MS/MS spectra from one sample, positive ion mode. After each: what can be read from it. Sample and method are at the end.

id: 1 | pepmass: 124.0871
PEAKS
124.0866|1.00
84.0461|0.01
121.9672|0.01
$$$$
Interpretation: Ion formula C6H10N3+; adduct and structure open. This scan alone may not settle the call. Elutes at 655 s.

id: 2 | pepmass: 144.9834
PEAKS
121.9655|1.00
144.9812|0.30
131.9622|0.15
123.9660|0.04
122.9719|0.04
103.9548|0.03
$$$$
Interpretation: Likely inorganic or metal-containing ion. Confidence 0.80. Elutes at 660 s.

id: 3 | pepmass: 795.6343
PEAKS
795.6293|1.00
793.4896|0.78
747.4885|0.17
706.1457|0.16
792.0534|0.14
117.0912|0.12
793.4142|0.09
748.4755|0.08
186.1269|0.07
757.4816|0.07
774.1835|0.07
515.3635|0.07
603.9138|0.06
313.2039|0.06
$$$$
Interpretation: By mass alone: 117.0912 C6H13O2+. Elutes at 636 s.

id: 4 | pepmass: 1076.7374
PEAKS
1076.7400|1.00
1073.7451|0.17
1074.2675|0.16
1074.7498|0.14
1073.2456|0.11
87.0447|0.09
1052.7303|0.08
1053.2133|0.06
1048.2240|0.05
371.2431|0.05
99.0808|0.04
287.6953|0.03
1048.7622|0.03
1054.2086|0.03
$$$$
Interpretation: By mass alone: 99.0808 C6H11O+, 87.0447 C4H7O2+. Elutes at 646 s.

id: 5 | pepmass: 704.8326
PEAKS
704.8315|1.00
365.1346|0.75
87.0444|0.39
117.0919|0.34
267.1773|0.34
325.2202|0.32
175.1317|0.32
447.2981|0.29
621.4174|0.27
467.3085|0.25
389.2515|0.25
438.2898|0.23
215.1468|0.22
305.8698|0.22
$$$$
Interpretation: By mass alone: 87.0444 C4H7O2+. Elutes at 631 s.

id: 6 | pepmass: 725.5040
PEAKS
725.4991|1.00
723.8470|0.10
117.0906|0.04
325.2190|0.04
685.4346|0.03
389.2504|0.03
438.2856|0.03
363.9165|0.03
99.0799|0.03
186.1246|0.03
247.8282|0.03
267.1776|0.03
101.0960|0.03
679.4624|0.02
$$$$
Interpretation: Neutral losses: C2H6O to 679.4624. Elutes at 658 s.

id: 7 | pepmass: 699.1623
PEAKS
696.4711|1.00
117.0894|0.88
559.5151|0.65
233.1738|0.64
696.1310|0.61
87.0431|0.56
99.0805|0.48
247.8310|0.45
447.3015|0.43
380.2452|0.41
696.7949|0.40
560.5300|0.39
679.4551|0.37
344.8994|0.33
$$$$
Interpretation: By mass alone: 99.0805 C6H11O+, 87.0431 C4H7O2+. Elutes at 630 s.

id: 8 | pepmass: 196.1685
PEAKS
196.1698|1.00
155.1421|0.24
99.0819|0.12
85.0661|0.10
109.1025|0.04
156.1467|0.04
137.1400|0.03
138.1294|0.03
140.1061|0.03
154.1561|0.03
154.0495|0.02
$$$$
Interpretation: Ion formula probably C12H22NO+. This scan alone may not settle the call. Elutes at 661 s.

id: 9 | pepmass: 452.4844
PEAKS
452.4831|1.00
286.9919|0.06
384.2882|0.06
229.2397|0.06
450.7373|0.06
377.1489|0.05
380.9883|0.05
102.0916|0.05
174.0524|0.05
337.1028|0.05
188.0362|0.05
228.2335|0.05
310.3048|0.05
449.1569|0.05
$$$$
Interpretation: Ion formula probably C30H62NO+. This scan alone may not settle the call. Elutes at 638 s.

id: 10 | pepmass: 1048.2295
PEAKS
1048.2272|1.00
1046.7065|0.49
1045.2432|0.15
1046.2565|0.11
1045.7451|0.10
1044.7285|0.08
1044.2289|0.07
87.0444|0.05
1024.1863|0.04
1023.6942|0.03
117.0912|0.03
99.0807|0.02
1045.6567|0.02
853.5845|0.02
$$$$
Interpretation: By mass alone: 117.0912 C6H13O2+, 87.0444 C4H7O2+. Elutes at 631 s.

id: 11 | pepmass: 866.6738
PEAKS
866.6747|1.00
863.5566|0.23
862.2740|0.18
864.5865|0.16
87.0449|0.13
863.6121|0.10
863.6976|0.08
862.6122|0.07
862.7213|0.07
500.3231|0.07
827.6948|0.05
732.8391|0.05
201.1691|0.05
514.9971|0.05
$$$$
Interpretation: By mass alone: 87.0449 C4H7O2+. Elutes at 638 s.

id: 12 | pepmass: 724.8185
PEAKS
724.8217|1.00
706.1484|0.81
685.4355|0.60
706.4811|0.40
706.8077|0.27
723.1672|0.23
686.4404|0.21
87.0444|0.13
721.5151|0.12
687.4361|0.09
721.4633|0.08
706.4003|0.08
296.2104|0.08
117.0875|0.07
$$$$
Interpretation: Neutral losses: H2O to 706.8077. By mass alone: 87.0444 C4H7O2+. Elutes at 638 s.

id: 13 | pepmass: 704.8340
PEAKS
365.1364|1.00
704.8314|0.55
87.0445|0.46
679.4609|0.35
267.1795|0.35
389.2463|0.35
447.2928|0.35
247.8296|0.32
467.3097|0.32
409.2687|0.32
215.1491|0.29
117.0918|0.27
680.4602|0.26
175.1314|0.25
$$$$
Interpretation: By mass alone: 117.0918 C6H13O2+, 87.0445 C4H7O2+. Elutes at 630 s.

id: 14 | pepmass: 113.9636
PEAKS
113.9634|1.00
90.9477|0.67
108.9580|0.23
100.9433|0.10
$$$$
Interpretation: Likely inorganic or metal-containing ion. Confidence 0.80. Elutes at 667 s.

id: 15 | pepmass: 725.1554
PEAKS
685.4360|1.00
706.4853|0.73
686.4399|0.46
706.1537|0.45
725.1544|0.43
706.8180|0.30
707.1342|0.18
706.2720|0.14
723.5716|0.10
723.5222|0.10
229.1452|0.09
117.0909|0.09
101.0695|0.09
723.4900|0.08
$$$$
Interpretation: No annotation. Elutes at 635 s.

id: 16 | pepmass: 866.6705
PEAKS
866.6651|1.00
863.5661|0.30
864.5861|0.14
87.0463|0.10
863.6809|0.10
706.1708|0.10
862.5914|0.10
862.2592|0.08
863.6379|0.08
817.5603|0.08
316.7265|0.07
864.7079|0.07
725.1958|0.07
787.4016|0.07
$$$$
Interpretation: Ion formula probably C48H93NNaO10+. This ion alone may not settle the call. Elutes at 636 s.

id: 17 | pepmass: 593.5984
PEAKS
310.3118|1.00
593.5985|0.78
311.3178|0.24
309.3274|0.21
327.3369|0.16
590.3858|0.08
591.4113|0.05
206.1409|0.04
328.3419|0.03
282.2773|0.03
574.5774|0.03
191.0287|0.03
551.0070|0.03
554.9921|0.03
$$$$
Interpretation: Likely CCCCCCCCCCCCCCCCCC(=O)NCCNC(=O)CCCCCCCCCCCCCCCCC or a close isomer (C38H76N2O2, [M+H]+). Likely class: Fatty Acyls. Confidence 0.72. Elutes at 651 s.
Assigned peaks: 309.3274 = C20H41N2+; 310.3118 = C20H40NO+; 327.3369 = C20H43N2O+; 593.5985 = C38H77N2O2+ precursor
Possible structures for C38H76N2O2 [M+H]+ (probability): 72% CCCCCCCCCCCCCCCCCC(=O)NCCNC(=O)CCCCCCCCCCCCCCCCC; 28% something else

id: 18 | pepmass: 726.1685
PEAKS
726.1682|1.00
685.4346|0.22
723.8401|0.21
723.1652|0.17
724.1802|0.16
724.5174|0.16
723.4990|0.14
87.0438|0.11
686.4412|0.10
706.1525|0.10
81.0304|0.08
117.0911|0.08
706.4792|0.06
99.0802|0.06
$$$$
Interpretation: By mass alone: 117.0911 C6H13O2+, 87.0438 C4H7O2+. Elutes at 645 s.

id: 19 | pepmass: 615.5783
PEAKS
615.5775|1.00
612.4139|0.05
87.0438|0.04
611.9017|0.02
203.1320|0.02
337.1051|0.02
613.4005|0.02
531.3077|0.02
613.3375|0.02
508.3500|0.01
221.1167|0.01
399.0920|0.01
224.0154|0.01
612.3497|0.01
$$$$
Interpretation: Ion formula probably C38H76N2NaO2+. This ion alone may not settle the call. Elutes at 649 s.

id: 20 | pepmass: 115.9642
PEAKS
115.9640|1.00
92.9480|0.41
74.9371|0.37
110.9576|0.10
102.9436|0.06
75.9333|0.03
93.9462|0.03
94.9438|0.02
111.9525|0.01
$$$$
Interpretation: Likely inorganic or metal-containing ion. Confidence 0.80. Elutes at 664 s.

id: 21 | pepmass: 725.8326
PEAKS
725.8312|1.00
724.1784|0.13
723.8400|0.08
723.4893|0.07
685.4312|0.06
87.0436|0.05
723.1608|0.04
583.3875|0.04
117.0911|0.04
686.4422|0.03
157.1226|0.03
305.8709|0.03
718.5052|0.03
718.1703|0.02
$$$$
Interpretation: By mass alone: 157.1226 C9H17O2+, 117.0911 C6H13O2+, 87.0436 C4H7O2+. Elutes at 647 s.

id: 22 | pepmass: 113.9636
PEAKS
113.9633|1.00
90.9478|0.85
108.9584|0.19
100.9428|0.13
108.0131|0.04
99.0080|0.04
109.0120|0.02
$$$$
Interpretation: Likely inorganic or metal-containing ion. Confidence 0.80. Elutes at 666 s.

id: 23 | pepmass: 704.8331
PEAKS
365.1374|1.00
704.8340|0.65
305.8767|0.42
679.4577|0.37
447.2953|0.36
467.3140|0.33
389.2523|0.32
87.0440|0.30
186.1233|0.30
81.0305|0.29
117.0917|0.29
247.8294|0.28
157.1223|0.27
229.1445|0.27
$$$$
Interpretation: By mass alone: 157.1223 C9H17O2+, 117.0917 C6H13O2+, 87.0440 C4H7O2+. Elutes at 629 s.

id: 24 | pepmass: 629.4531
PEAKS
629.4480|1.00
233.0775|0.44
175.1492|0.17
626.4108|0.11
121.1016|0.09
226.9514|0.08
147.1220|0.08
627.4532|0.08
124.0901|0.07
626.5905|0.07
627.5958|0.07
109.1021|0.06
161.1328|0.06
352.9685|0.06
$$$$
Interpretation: Ion formula probably C37H61N2O6+. This scan alone may not settle the call. Elutes at 646 s.

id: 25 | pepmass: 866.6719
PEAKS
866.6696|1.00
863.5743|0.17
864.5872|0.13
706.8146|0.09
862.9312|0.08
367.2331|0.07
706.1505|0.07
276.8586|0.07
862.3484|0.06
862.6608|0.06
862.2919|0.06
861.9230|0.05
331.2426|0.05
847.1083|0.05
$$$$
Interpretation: Ion formula probably C48H93NNaO10+. This ion alone may not settle the call. Elutes at 637 s.

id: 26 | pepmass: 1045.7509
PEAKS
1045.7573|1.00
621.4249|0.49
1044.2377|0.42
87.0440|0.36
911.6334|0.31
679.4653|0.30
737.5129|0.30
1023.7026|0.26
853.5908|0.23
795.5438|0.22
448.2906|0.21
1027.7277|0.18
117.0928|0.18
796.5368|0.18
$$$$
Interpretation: By mass alone: 87.0440 C4H7O2+. Elutes at 632 s.

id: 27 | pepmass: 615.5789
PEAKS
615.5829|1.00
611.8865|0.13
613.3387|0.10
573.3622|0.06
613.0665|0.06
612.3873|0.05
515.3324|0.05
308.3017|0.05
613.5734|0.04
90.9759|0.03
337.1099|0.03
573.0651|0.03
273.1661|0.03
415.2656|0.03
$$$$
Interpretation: Ion formula probably C38H76N2NaO2+. This ion alone may not settle the call. Elutes at 647 s.

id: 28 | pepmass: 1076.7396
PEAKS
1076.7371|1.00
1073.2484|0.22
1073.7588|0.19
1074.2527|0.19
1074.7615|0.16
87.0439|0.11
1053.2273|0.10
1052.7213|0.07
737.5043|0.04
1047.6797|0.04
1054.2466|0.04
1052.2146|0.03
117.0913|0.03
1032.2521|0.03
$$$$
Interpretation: By mass alone: 117.0913 C6H13O2+, 87.0439 C4H7O2+. Elutes at 645 s.

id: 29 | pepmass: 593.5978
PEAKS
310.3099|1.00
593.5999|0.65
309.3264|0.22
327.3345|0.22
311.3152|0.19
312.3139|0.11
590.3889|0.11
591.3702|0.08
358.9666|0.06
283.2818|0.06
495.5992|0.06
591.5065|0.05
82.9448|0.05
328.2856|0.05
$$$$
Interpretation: Likely CCCCCCCCCCCCCCCCCC(=O)NCCNC(=O)CCCCCCCCCCCCCCCCC or a close isomer (C38H76N2O2, [M+H]+). Likely class: Fatty Acyls. Confidence 0.71. Elutes at 650 s.
Assigned peaks: 309.3264 = C20H41N2+; 310.3099 = C20H40NO+; 593.5999 = C38H77N2O2+ precursor
Possible structures for C38H76N2O2 [M+H]+ (probability): 71% CCCCCCCCCCCCCCCCCC(=O)NCCNC(=O)CCCCCCCCCCCCCCCCC; 5% CC(C)CCCCCCCCCCCCCCC(=O)NCCNC(=O)CCCCCCCCCCCCCCC(C)C; 24% something else

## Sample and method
Organism: Homo sapiens
MS platform: maXis
Study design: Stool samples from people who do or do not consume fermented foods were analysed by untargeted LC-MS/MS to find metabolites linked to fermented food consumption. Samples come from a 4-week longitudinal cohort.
Sample: material: feces
Study: Danone fermentation study
Keywords: fecal, fermentation, fermented foods
